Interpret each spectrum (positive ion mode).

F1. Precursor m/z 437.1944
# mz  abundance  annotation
105.0337  11  C7H5O+
122.0586  5
137.1329  5  C10H17+
163.0383  11  C9H7O3+
258.1878  5
437.1927  100  precursor
Call: Ion formula probably C24H30NaO6+. A better scan would help confirm this. Retention 349 s.
Candidates for C24H30O6 [M+Na]+, with the chance of each: Dimethyldibenzylidene sorbitol, Cc1ccc(C2OC3COC(c4ccc(C)c(C)c4)OC3C(C(O)CO)O2)cc1C, p=0.09; COCC1OC(CC(=O)c2ccccc2)(c2ccccc2)C(OC)C(OC)C1OC, p=0.04; not listed, p=0.87

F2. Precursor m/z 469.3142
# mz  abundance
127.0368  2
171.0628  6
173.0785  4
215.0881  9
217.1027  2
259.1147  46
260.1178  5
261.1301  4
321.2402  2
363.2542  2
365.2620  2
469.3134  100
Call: Tentative formulas, best first: C24H46NaO7+ 0.16. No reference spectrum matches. Retention 356 s.

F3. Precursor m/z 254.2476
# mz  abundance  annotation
69.0715  50
81.0704  58  C6H9+ (C10H23NO lost)
83.0859  100  C6H11+ (C10H21NO lost)
93.0708  52
95.0857  75  C7H11+ (C9H21NO lost)
97.0653  61  C6H9O+ (C10H23N lost)
97.1020  68  C7H13+ (C9H19NO lost)
100.0765  43  C5H10NO+ (C11H22 lost)
107.0859  62  C8H11+ (C8H21NO lost)
111.0808  44  C7H11O+ (C9H21N lost)
114.0919  41  C6H12NO+ (C10H20 lost)
121.1014  57  C9H13+ (C7H19NO lost)
125.0954  38  C8H13O+ (C8H19N lost)
135.1172  70  C10H15+ (C6H17NO lost)
149.1325  41
163.1472  35
212.2369  52  C14H30N+ (C2H2O lost)
254.2474  33  precursor
Call: C16H32NO+; most likely C16H31NO as [M+H]+. No structure assigned. Likely class: Fatty Acyls. Retention 434 s.

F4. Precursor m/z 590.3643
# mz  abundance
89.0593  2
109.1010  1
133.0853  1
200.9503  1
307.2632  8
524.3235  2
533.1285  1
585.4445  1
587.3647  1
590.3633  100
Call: Small ions: 109.1010 C8H13+, 89.0593 C4H9O2+. Often a marker: 89.0593 (polyethylene glycol unit); isomers are possible. No formula scored well. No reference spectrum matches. Retention 406 s.

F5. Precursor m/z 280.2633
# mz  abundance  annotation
69.0709  21
79.0550  19  C6H7+
81.0709  62
83.0860  32  C6H11+ (C12H23NO lost)
91.0550  22  C7H7+ (C11H27NO lost)
93.0702  30  C7H9+ (C11H25NO lost)
95.0860  100  C7H11+ (C11H23NO lost)
97.1015  23  C7H13+ (C11H21NO lost)
105.0695  25  C8H9+ (C10H25NO lost)
107.0854  29  C8H11+ (C10H23NO lost)
109.1014  64  C8H13+ (C10H21NO lost)
119.0859  30  C9H11+ (C9H23NO lost)
121.1018  21  C9H13+ (C9H21NO lost)
123.1170  22  C9H15+ (C9H19NO lost)
133.1010  39  C10H13+ (C8H21NO lost)
147.1167  31  C11H15+ (C7H19NO lost)
161.1320  19
245.2258  20  C18H29+ (H2O + NH3 lost)
Call: A weak lead: FA 18:2 amide, C18H33NO, [M+H]+. Retention 448 s.

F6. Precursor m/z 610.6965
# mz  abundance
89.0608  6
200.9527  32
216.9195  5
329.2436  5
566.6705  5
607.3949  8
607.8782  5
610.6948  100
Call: Reads as inorganic or metal-containing ion. Retention 448 s.

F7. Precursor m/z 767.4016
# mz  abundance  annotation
137.1327  24  C10H17+
148.0390  7  C8H6NO2+
149.0231  20  C8H5O3+
154.1588  22  C10H20N+
166.0496  11  C8H8NO3+
178.0493  8  C9H8NO3+
284.1649  17  C18H22NO2+
301.1915  11  C18H25N2O2+
302.1753  33  C18H24NO3+
303.1780  7
448.2242  42
449.2120  29  C31H29O3+
450.2134  8
466.2343  36
467.2361  15
602.3602  42
603.3596  14
767.4009  100  precursor
Call: C44H55N4O8+; most likely C44H54N4O8 as [M+H]+. No structure assigned. Retention 340 s.

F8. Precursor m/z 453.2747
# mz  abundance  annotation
89.0601  2
133.0851  1
174.0735  1
227.2003  36  C14H27O2+
228.2034  6
450.2672  2
450.7660  2
453.2743  100  precursor
Call: Tentatively Repaglinide, CCOc1cc(CC(=O)NC(CC(C)C)c2ccccc2N2CCCCC2)ccc1C(=O)O (C27H36N2O4, [M+H]+). A better scan would help confirm this. Retention 415 s.
Candidates for C27H36N2O4 [M+H]+, with the chance of each: Repaglinide, CCOc1cc(CC(=O)NC(CC(C)C)c2ccccc2N2CCCCC2)ccc1C(=O)O, p=0.56; not listed, p=0.44

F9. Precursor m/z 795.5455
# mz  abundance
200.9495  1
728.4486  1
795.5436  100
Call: Ion formula probably C39H80NaO14+. Another ion of the same compound would help confirm this. Retention 458 s.

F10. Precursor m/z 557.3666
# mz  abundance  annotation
171.0589  2
173.0782  2  C6H14NaO4+
215.0890  13  C8H16NaO5+
216.9238  2
217.1082  2
259.1159  13  C10H20NaO6+
260.1143  2
261.1288  2
303.1389  5
305.1562  2  C12H26NaO7+
347.1685  10
409.3035  1
555.3503  4
557.3665  100  precursor
Call: Ion formula probably C28H54NaO9+. Retention 358 s.

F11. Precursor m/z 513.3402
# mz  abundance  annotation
171.0613  6
173.0764  3
215.0909  12  C10H15O5+
217.1033  3
218.1061  2
259.1143  15  C10H20NaO6+
260.1181  2
261.1312  3  C10H22NaO6+
287.0667  3
303.1407  26  C12H24NaO7+
304.1454  4
305.1568  2  C12H26NaO7+
365.2629  3
511.3257  8
513.3399  100  precursor
Call: C26H50NaO8+; most likely C26H50O8 as [M+Na]+. No structure assigned. Retention 358 s.

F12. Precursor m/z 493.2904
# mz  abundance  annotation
120.9657  8
153.0883  5  C7H14NaO2+
171.0992  23  C7H16NaO3+
251.0651  100  C7H17NaO6P+
252.0683  7
265.0786  4
363.1924  25
364.1913  5
381.1628  15
493.2888  29  precursor
Call: C22H47NaO8P+; most likely C22H47O8P as [M+Na]+. No structure assigned. Retention 423 s.

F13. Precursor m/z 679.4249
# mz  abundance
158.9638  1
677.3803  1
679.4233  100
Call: Ion formula probably C42H55N4O4+. A better scan would help confirm this. Retention 378 s.

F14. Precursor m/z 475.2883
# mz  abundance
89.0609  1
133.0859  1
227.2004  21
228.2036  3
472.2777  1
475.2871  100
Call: Small ions: 133.0859 C6H13O3+. Tentative formulas, best first: C28H43O4S+ 0.37. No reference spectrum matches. Retention 413 s.

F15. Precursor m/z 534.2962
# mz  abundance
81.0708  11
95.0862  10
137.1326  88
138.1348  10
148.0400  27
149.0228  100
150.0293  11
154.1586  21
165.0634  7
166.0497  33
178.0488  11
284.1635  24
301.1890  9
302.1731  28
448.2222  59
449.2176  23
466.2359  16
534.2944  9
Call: Small ions: 154.1586 C10H20N+, 150.0293 C6H4N3O2+, 137.1326 C10H17+. No formula scored well. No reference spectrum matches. Retention 372 s.

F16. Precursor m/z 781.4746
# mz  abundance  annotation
89.0602  1  C4H9O2+
133.0858  4  C6H13O3+
177.1103  2
226.9509  1
307.2629  11  C20H35O2+
308.2684  1
309.2713  1
715.4326  2
715.9340  2
716.4442  1
778.1211  1
778.4648  2
778.7914  1
778.9667  2
779.1276  1
779.4689  1
781.4736  100
Call: Ion formula probably C42H69O13+. A better scan would help confirm this. Retention 393 s.
Candidates for C42H68O13 [M+H]+, with the chance of each: Saikosaponin A, CC1OC(OC2CCC3(C)C(CCC4(C)C3C=CC35OCC6(CCC(C)(C)CC63)C(O)CC45C)C2(C)CO)C(O)C(OC2OC(CO)C(O)C(O)C2O)C1O, p=0.30; not listed, p=0.70

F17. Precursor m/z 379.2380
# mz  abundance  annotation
81.0707  4
95.0862  7  C7H11+
105.0336  100  C7H5O+
106.0376  6
122.0598  27  C7H8NO+
134.0595  7  C8H8NO+
137.1326  31  C10H17+
138.1359  3
154.1592  21  C10H20N+
257.2017  3
258.1845  19  C17H24NO+ (C7H7NO lost)
379.2370  12  precursor
Call: Tentatively N-[(5-benzamido-1,3,3-trimethylcyclohexyl)methyl]benzamide, CC1(C)CC(NC(=O)c2ccccc2)CC(C)(CNC(=O)c2ccccc2)C1 (C24H30N2O2, [M+H]+). Likely class: Benzene and substituted derivatives. Retention 339 s.
Candidates for C24H30N2O2 [M+H]+, with the chance of each: N-[(5-benzamido-1,3,3-trimethylcyclohexyl)methyl]benzamide, CC1(C)CC(NC(=O)c2ccccc2)CC(C)(CNC(=O)c2ccccc2)C1, p=0.65; N-[4-(2-benzamidopropan-2-yl)-1-methylcyclohexyl]benzamide, CC1(NC(=O)c2ccccc2)CCC(C(C)(C)NC(=O)c2ccccc2)CC1, p=0.04; not listed, p=0.31

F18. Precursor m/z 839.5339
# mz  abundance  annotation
227.2000  1  C14H27O2+
707.4553  2  C34H68NaO13+ (C6H12O3 lost)
708.4583  1
839.5338  100  precursor
Call: Tentatively CCCCCCCCCCCC(=O)OCCOCCOCCOCCOCCOCCOCCOCCOCCOCCOCCOCCOCCOCCO or a related isomer (C40H80O16, [M+Na]+). Retention 416 s.

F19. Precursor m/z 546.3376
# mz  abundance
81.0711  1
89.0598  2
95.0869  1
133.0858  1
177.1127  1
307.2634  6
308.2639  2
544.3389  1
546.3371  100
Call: Small ions: 133.0858 C6H13O3+, 89.0598 C4H9O2+. Often a marker: 133.0858 (polyethylene glycol unit), 89.0598 (polyethylene glycol unit); isomers are possible. No formula scored well. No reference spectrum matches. Retention 405 s.

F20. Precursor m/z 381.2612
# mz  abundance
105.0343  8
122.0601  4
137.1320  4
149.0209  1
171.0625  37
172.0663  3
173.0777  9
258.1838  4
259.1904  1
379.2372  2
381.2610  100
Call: Small ions: 137.1320 C10H17+, 122.0601 C7H8NO+. No formula scored well. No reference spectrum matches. Retention 352 s.

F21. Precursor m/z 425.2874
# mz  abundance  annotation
171.0618  6  C6H12NaO4+
173.0762  2
215.0888  60  C8H16NaO5+
216.0909  5
217.1036  8  C8H18NaO5+
218.1084  2
425.2873  100  precursor
Call: C22H42NaO6+; most likely C22H42O6 as [M+Na]+. No structure assigned. Retention 354 s.

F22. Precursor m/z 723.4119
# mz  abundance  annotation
105.0337  12  C7H5O+
134.0596  8  C8H8NO+
137.1324  26  C10H17+
148.0390  6  C8H6NO2+
149.0244  10
154.1590  24  C10H20N+
258.1853  36  C17H24NO+
259.1886  9
284.1645  10  C18H22NO2+
301.1920  8
302.1755  15  C18H24NO3+
405.2180  18  C25H29N2O3+
422.2422  13  C25H32N3O3+
448.2250  20
449.2079  15  C26H29N2O5+
466.2346  21
602.3552  11
723.4123  100  precursor
Call: C43H55N4O6+; most likely C43H54N4O6 as [M+H]+. No structure assigned. Retention 363 s.

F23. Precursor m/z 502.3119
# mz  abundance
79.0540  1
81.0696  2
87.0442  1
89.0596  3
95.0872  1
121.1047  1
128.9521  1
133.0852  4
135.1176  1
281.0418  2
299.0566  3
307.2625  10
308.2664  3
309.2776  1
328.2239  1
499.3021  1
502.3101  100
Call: Small ions: 89.0596 C4H9O2+, 87.0442 C4H7O2+, 81.0696 C6H9+, 79.0540 C6H7+. Often a marker: 89.0596 (polyethylene glycol unit); isomers are possible. No formula scored well. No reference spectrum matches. Retention 406 s.

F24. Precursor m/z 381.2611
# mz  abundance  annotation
171.0625  51  C6H12NaO4+
173.0784  12  C6H14NaO4+
381.2612  100  precursor
Call: Ion formula probably C20H38NaO5+. Retention 351 s.

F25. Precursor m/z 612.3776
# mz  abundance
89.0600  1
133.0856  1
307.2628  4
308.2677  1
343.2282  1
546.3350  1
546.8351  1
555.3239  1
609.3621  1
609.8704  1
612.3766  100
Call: Small ions: 133.0856 C6H13O3+, 89.0600 C4H9O2+. Often a marker: 133.0856 (polyethylene glycol unit), 89.0600 (polyethylene glycol unit); isomers are possible. No formula scored well. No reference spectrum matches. Retention 404 s.

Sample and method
Source given for the study: Marine Sediment
Instrument: impact
Study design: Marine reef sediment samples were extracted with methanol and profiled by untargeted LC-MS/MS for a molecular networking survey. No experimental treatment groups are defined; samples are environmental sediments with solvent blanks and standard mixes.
This injection: method: C18 RP-UHPLC, positive mode, Bruker maXis Impact; material: marine reef sediment; extract: 50% methanol
Title: SEED Sediment Samples Dec 2018
